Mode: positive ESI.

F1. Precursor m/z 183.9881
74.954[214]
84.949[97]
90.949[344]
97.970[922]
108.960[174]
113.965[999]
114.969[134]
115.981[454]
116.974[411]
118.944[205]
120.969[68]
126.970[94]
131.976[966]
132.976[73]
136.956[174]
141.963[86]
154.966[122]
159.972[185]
Likely inorganic or metal-containing ion. Elutes at 6.8 min.

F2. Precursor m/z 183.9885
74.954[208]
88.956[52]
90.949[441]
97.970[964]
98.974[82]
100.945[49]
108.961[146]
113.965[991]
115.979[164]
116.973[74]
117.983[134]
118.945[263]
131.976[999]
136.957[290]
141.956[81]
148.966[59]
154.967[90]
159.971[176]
Likely inorganic or metal-containing ion. Elutes at 6.9 min.

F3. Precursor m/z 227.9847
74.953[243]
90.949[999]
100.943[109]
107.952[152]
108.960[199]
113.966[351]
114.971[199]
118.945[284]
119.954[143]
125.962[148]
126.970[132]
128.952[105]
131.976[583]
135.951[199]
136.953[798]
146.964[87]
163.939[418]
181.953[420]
Likely inorganic or metal-containing ion. Elutes at 6.9 min.

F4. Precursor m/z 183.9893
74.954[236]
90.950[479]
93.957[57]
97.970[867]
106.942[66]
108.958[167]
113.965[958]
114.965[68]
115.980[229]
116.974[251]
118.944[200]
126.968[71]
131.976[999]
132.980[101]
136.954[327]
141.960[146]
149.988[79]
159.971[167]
Likely inorganic or metal-containing ion. Elutes at 6.9 min.

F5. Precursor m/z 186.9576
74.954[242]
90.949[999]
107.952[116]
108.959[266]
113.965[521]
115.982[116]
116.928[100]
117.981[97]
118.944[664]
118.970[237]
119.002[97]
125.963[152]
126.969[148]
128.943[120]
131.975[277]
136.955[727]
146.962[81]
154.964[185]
Likely inorganic or metal-containing ion. Elutes at 6.9 min.

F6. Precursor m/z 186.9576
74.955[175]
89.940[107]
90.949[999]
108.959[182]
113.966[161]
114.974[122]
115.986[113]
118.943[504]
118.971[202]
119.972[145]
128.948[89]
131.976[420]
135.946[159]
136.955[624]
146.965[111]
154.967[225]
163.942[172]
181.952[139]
Likely inorganic or metal-containing ion. Elutes at 7.0 min.

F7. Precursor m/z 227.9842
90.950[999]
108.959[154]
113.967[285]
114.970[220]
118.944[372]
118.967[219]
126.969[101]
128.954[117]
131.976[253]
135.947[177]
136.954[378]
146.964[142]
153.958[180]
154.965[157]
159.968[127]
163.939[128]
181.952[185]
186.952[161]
Likely inorganic or metal-containing ion. Elutes at 7.0 min.

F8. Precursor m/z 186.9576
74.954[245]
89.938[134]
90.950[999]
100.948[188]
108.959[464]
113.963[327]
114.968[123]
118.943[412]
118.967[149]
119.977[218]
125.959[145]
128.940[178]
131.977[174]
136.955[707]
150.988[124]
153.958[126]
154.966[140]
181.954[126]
Likely inorganic or metal-containing ion. Elutes at 7.0 min.

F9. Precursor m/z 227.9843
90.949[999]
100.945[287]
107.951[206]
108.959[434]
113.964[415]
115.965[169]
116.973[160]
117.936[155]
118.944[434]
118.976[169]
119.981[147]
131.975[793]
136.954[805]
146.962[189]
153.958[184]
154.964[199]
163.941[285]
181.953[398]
Likely inorganic or metal-containing ion. A better scan would help confirm this. Elutes at 7.0 min.

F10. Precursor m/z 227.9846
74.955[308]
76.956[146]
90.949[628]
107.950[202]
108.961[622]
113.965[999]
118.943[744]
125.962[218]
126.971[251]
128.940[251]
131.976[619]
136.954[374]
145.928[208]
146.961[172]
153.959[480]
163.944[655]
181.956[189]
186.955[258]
Likely inorganic or metal-containing ion. A better scan would help confirm this. Elutes at 7.0 min.

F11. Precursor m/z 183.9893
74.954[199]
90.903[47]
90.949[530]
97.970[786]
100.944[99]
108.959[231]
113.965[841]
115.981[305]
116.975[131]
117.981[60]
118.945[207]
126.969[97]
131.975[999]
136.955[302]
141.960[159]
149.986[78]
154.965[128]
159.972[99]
Likely inorganic or metal-containing ion. Elutes at 7.0 min.

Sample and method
Organism: Mus musculus
Instrument: maXis
Run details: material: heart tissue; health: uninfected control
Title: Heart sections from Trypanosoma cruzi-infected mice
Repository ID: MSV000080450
